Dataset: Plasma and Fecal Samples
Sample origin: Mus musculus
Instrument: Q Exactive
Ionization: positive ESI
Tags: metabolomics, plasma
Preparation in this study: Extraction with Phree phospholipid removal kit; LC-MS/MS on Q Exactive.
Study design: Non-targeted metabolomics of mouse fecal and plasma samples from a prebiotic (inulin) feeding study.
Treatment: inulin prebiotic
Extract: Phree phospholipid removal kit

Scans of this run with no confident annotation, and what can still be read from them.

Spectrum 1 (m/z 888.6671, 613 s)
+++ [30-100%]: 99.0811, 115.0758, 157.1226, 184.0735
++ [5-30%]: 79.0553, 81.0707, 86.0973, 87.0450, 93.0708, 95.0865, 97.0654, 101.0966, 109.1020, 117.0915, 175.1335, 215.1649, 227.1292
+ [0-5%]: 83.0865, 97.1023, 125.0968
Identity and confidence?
Small ions: 117.0915 C6H13O2+, 115.0758 C6H11O2+, 109.1020 C8H13+, 101.0966 C6H13O+, 99.0811 C6H11O+, 97.0654 C6H9O+, 95.0865 C7H11+, 93.0708 C7H9+, 87.0450 C4H7O2+, 86.0973 C5H12N+, 81.0707 C6H9+, 79.0553 C6H7+. No confident formula. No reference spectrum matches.

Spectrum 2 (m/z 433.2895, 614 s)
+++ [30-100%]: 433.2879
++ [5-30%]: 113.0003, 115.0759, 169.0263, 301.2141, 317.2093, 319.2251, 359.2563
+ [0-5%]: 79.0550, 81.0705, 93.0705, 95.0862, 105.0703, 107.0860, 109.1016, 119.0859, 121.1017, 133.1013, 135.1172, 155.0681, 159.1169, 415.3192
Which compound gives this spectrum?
Small ions: 159.1169 C12H15+, 135.1172 C10H15+, 133.1013 C10H13+, 121.1017 C9H13+, 119.0859 C9H11+, 115.0759 C6H11O2+, 109.1016 C8H13+, 107.0860 C8H11+, 105.0703 C8H9+, 95.0862 C7H11+, 93.0705 C7H9+, 81.0705 C6H9+, 79.0550 C6H7+. No confident formula. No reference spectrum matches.

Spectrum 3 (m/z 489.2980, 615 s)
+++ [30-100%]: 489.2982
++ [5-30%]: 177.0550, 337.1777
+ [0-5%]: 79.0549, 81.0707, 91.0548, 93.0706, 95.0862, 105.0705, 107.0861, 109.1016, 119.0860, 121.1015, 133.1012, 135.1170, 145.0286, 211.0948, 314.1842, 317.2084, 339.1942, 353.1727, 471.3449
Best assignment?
Small ions: 135.1170 C10H15+, 133.1012 C10H13+, 121.1015 C9H13+, 119.0860 C9H11+, 109.1016 C8H13+, 107.0861 C8H11+, 105.0705 C8H9+, 95.0862 C7H11+, 93.0706 C7H9+, 91.0548 C7H7+, 81.0707 C6H9+, 79.0549 C6H7+. Tentative formulas, best first: C27H41N2O6+ (score 0.09, explains 92%). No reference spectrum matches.

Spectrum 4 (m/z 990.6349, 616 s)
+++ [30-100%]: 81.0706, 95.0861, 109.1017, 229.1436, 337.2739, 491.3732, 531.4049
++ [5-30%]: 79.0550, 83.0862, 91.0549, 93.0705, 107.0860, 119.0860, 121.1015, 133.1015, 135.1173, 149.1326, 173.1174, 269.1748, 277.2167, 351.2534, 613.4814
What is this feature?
Small ions: 149.1326 C11H17+, 135.1173 C10H15+, 133.1015 C10H13+, 121.1015 C9H13+, 119.0860 C9H11+, 109.1017 C8H13+, 107.0860 C8H11+, 95.0861 C7H11+, 93.0705 C7H9+, 91.0549 C7H7+, 83.0862 C6H11+, 81.0706 C6H9+, 79.0550 C6H7+. No confident formula. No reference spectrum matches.

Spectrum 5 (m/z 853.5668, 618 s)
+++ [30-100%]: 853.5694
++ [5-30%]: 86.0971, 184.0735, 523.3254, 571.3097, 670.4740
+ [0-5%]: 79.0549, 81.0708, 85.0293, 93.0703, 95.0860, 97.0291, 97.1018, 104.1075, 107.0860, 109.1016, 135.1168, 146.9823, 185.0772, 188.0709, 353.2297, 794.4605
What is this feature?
Small ions: 135.1168 C10H15+, 109.1016 C8H13+, 107.0860 C8H11+, 104.1075 C5H14NO+, 97.1018 C7H13+, 97.0291 C5H5O2+, 95.0860 C7H11+, 93.0703 C7H9+, 86.0971 C5H12N+, 85.0293 C4H5O2+, 81.0708 C6H9+, 79.0549 C6H7+. Often a marker: 104.1075 (choline); isomers are possible. No confident formula. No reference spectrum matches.

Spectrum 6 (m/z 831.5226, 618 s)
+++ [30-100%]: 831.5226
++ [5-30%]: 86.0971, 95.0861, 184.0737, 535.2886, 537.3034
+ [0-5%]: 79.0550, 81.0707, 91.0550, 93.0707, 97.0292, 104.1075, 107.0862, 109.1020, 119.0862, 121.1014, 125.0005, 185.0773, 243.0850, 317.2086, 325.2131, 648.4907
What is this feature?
Small ions: 121.1014 C9H13+, 119.0862 C9H11+, 109.1020 C8H13+, 107.0862 C8H11+, 104.1075 C5H14NO+, 97.0292 C5H5O2+, 95.0861 C7H11+, 93.0707 C7H9+, 91.0550 C7H7+, 86.0971 C5H12N+, 81.0707 C6H9+, 79.0550 C6H7+. Often a marker: 104.1075 (choline); isomers are possible. No confident formula. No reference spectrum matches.

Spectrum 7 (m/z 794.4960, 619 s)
+++ [30-100%]: 184.0736 [C5H15NO4P+], 653.4763
++ [5-30%]: 86.0972 [C5H12N+], 120.9666, 125.0002 [C2H6O4P+], 164.0085, 437.2049, 438.2073 [C22H33NO6P+], 455.2177, 794.4899 [C43H73NO10P+ (precursor)]
+ [0-5%]: 81.0706 [C6H9+], 95.0862 [C7H11+], 671.4866 [C41H67O7+]
Which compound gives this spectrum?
Tentative composition C43H73NO10P+.

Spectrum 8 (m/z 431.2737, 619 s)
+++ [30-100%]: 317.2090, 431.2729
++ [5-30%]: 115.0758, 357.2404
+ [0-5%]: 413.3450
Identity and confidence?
Small ions: 115.0758 C6H11O2+. Tentative formulas, best first: C21H39N2O7+ (score 0.08, explains 85%). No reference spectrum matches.
